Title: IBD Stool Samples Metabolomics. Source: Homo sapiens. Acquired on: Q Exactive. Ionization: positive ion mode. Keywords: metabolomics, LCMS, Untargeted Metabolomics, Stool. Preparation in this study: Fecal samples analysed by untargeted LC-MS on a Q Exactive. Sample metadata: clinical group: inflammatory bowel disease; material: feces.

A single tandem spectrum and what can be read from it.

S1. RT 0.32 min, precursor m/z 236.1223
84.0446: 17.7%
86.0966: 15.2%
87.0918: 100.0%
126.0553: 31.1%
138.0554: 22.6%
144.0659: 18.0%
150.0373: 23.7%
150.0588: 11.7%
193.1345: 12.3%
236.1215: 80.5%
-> Small ions: 87.0918 C4H11N2+. No confident formula. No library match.
